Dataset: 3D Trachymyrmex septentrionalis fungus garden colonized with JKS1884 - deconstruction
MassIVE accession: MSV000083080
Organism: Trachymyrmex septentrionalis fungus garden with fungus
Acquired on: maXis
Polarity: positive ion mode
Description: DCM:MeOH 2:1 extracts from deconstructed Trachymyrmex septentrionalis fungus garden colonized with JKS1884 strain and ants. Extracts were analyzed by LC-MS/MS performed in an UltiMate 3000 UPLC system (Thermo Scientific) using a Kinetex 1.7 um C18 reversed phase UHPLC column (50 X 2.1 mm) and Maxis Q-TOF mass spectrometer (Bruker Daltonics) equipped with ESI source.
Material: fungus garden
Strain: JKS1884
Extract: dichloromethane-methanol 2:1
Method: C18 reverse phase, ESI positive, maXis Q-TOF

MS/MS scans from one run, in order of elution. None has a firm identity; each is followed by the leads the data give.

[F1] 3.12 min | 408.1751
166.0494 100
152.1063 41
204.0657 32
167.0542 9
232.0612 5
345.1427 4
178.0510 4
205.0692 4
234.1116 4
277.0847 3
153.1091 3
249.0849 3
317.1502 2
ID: Best ion formula, uncertain: C19H26N3O7+.
Assigned peaks: 152.1063: C9H14NO+; 166.0494: C8H8NO3+; 204.0657: C11H10NO3+; 345.1427: C18H21N2O5+ (CH5NO2 lost)

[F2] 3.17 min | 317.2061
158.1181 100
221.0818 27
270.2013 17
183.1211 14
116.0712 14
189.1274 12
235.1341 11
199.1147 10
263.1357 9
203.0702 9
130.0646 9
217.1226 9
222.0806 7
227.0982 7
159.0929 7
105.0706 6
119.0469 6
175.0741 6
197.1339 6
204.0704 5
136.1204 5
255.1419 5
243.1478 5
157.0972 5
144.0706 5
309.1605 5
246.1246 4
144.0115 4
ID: The ion is C15H29N2O5+. A better scan would help confirm this.

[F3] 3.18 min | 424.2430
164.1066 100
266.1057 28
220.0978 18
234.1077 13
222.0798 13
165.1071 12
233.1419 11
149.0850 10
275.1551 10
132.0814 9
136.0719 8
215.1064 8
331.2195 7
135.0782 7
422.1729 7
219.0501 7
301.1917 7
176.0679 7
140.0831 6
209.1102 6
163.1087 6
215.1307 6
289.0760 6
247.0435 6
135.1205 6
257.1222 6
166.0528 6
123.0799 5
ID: Likely formula C21H33N3O6 ([M+H]+, ion C21H34N3O6+). A better scan would help confirm this.
Assigned peaks: 123.0799: C8H11O+; 136.0719: C3H10N3O3+; 164.1066: C10H14NO+; 215.1064: C14H15O2+; 220.0978: C15H12N2+•; 234.1077: C8H16N3O5+

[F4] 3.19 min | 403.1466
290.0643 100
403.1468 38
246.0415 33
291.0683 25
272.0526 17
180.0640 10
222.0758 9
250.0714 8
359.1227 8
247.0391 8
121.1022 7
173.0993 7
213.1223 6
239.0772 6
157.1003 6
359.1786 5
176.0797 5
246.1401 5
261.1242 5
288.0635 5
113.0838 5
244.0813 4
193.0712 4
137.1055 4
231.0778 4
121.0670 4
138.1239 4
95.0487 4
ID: Best ion formula, uncertain: C21H24FN2O3S+. A better scan would help confirm this.
Ranked candidates for C21H23FN2O3S [M+H]+: O=C(C1Cc2ccccc2CN1S(=O)(=O)c1ccc(F)cc1)N1CCCCC1, p=32%; not listed, p=68%
Assigned peaks: 95.0487: C6H7O+; 121.0670: C5H13OS+; 121.1022: C6H14FO+; 157.1003: C12H13+; 173.0993: C9H17OS+; 180.0640: C9H10NO3+; 213.1223: C10H17N2O3+; 231.0778: C9H15N2O3S+; 246.0415: C12H7FN2O3+•; 290.0643: C15H13FNO2S+; 359.1227: C19H20FN2O2S+ (C2H4O lost); 403.1468: precursor

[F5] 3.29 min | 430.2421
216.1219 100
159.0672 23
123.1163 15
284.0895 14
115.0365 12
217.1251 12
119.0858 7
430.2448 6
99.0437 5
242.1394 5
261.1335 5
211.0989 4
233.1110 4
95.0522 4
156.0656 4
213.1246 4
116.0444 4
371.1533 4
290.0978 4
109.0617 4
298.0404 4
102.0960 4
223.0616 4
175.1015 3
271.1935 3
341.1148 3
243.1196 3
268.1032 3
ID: Best ion formula, uncertain: C21H36NO8+. A better scan would help confirm this.
Assigned peaks: 99.0437: C5H7O2+; 119.0858: C9H11+; 123.1163: C9H15+; 156.0656: C7H10NO3+; 159.0672: C10H9NO+•; 216.1219: C10H18NO4+; 261.1335: C12H21O6+; 284.0895: C13H16O7+•; 430.2448: precursor

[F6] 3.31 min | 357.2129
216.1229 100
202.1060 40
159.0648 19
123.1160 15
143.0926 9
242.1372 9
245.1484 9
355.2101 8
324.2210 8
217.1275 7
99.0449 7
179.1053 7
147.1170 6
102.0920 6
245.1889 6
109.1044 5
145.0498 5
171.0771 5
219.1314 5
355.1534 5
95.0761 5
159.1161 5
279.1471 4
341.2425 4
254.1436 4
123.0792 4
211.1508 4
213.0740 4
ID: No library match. Ranked ion formulas (unconfirmed): C16H29N4O5+ 0.30. Fragments with one fitting formula: 147.1170 C11H15+, 123.1160 C9H15+.

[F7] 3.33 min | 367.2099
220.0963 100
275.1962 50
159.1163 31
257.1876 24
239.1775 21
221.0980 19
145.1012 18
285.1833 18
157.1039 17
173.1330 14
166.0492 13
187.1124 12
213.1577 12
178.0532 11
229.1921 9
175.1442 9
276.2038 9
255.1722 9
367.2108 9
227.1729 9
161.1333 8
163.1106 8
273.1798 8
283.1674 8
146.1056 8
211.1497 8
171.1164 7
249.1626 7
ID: Best ion formula, uncertain: C20H31O6+. A better scan would help confirm this. Much of the strong signal is not assigned to this ion.

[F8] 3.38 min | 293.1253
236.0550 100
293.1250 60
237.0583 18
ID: Likely Quinolactacin A, CCC(C)C1N=C(O)c2c1n(C)c1ccccc1c2=O (C16H18N2O2, [M+Na]+).
Ranked candidates for C16H18N2O2 [M+Na]+: Quinolactacin A, CCC(C)C1N=C(O)c2c1n(C)c1ccccc1c2=O, p=74%; Quinolactacin E, CC(C)CC1NC(=O)c2c1n(C)c1ccccc1c2=O, p=4%; not listed, p=22%
Assigned peaks: 236.0550: C12H9N2NaO2+•; 293.1250: precursor

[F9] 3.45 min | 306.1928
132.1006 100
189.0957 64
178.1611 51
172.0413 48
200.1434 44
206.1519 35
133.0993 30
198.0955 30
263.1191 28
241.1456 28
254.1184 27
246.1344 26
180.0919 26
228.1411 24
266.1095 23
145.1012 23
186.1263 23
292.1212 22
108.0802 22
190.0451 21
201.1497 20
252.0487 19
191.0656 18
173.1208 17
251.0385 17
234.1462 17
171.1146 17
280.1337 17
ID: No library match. No confident formula. Fragments with one fitting formula: 145.1012 C11H13+, 108.0802 C7H10N+.

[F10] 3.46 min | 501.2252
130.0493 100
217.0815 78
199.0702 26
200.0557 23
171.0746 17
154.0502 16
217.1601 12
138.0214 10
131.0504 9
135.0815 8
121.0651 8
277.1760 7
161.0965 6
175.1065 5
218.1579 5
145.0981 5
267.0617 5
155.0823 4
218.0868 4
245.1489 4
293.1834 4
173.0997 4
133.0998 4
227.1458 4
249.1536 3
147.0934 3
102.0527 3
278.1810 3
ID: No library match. No confident formula. Fragments with one fitting formula: 154.0502 C7H8NO3+, 130.0493 C5H8NO3+, 121.0651 C8H9O+.

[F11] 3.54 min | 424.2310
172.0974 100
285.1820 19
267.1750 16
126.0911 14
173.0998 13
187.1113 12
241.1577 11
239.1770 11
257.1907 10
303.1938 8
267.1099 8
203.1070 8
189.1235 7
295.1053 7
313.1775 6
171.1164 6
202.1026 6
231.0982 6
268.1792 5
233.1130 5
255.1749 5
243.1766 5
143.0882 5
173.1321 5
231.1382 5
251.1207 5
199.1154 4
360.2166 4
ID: Best ion formula, uncertain: C22H34NO7+.

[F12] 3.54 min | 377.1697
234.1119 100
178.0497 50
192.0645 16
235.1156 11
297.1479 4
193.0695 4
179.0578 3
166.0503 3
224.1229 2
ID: Likely formula C19H24N2O6 ([M+H]+, ion C19H25N2O6+). Likely class: Carboxylic acids and derivatives.
Ranked candidates for C19H24N2O6 [M+H]+: CC(C)CC(C(=O)N1CCCC1C(=O)O)N1Cc2c(O)cc(O)cc2C1=O (in silico), p=18%; not listed, p=82%
Assigned peaks: 178.0497: C9H8NO3+; 192.0645: C10H10NO3+; 234.1119: C13H16NO3+

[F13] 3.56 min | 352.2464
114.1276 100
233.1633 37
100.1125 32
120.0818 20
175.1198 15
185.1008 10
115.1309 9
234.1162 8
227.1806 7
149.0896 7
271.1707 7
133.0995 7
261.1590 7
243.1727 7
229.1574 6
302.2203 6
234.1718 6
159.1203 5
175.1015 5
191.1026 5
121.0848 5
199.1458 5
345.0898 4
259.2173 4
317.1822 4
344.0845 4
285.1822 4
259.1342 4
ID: Best ion formula, uncertain: C20H34NO4+. A better scan would help confirm this.
Assigned peaks: 243.1727: C17H23O+

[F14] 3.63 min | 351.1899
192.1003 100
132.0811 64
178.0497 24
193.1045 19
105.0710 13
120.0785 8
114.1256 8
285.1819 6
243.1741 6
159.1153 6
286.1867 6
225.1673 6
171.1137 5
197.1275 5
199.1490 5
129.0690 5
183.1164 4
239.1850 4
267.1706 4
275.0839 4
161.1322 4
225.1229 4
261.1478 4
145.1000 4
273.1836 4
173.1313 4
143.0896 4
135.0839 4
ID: Best ion formula, uncertain: C18H27N2O5+.
Ranked candidates for C18H26N2O5 [M+H]+: CC(C)CC(NC(=O)C(Cc1ccccc1)NCCC(=O)O)C(=O)O, p=31%; not listed, p=69%
Assigned peaks: 129.0690: C10H9+; 132.0811: C9H10N+; 159.1153: C12H15+; 161.1322: C12H17+; 178.0497: C9H8NO3+; 183.1164: C14H15+; 192.1003: C11H14NO2+; 197.1275: C10H17N2O2+; 225.1229: C11H17N2O3+; 243.1741: C17H23O+; 261.1478: C16H21O3+ (C2H6N2O2 lost); 267.1706: C14H23N2O3+ (C4H4O2 lost)

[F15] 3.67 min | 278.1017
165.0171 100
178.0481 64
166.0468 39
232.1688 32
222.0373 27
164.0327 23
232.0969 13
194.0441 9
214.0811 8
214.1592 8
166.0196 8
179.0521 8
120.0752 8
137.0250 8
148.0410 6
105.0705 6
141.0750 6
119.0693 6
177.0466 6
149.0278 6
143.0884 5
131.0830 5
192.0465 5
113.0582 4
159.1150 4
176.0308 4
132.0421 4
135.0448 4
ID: Best ion formula, uncertain: C14H16NO5+. A better scan would help confirm this. Much of the strong signal is not assigned to this ion.

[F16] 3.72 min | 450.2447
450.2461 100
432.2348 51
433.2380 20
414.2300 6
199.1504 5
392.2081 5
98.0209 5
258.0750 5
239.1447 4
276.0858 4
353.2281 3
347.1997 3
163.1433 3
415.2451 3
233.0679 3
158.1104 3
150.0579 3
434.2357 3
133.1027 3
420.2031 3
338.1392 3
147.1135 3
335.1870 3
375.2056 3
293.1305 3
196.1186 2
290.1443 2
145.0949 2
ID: Best ion formula, uncertain: C22H37NNaO7+. A better scan would help confirm this.
Assigned peaks: 98.0209: C2H5NNaO2+; 353.2281: C18H34NaO5+ (C4H3NO2 lost); 432.2348: C22H35NNaO6+ (H2O lost); 450.2461: precursor

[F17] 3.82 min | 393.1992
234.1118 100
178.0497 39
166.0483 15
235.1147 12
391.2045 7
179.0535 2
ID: Best ion formula, uncertain: C20H29N2O6+.
Assigned peaks: 166.0483: C8H8NO3+; 178.0497: C9H8NO3+; 234.1118: C13H16NO3+

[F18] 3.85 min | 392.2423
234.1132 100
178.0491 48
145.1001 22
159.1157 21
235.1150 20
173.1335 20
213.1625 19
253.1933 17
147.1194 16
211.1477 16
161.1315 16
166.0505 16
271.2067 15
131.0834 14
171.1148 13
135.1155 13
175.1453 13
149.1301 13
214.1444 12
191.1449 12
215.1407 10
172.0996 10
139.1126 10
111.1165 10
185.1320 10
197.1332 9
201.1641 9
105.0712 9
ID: Best ion formula, uncertain: C22H34NO5+. A better scan would help confirm this.

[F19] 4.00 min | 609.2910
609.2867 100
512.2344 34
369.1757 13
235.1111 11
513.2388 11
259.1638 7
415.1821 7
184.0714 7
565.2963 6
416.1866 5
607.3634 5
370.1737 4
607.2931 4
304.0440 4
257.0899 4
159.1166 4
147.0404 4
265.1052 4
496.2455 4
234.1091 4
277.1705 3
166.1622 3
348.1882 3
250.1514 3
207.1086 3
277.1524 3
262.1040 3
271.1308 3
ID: Likely formula C30H42N4O8 ([M+Na]+, ion C30H42N4NaO8+). A better scan would help confirm this.
Assigned peaks: 159.1166: C12H15+; 184.0714: C7H10N3O3+; 234.1091: C11H17NNaO3+; 235.1111: C17H15O+; 250.1514: C11H21N3NaO2+; 259.1638: C12H23N2O4+; 262.1040: C12H17NNaO4+; 277.1705: C19H21N2+; 304.0440: C14H10NO7+; 348.1882: C16H27N3NaO4+; 565.2963: C29H42N4NaO6+ (CO2 lost); 609.2867: precursor
